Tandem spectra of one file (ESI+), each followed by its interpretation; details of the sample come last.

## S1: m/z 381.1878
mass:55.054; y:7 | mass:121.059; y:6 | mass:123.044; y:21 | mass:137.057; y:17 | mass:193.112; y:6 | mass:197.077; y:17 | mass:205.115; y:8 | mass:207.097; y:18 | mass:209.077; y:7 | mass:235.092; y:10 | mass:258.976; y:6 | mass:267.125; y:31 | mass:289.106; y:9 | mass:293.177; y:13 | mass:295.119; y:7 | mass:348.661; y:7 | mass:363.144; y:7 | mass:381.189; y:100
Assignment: Tentative composition C18H30NaO7+. This spectrum alone may not be enough to confirm it. Estimated probability 0.53. Observed at 9.9 min.

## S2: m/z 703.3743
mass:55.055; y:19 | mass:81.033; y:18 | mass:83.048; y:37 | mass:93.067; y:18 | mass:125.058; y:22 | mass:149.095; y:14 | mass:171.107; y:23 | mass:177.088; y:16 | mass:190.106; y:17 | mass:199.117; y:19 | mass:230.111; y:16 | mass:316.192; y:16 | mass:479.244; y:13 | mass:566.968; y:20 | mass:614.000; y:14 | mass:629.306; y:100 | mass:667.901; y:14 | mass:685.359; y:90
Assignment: Precursor loses H2O to 685.359. No formula scored well. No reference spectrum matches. Observed at 10.0 min.

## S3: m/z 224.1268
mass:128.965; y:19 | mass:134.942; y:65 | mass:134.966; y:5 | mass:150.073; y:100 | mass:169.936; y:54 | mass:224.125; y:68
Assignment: Composition C10H19NNaO3+; not identified further. This ion alone may not settle the call. Much of the strong signal is not assigned to this ion. Observed at 10.0 min.

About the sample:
Source: Mus musculus
Instrument: 6545 Q-TOF LC/MS
Sample: material: bronchoalveolar lavage fluid; extract: chloroform-methanol-water (1:3:1); treatment: IL-10 engineered extracellular vesicles; latitude and longitude as deposited: 40.00 N, 83.02 W; health: ARDS (acute respiratory distress syndrome)
Data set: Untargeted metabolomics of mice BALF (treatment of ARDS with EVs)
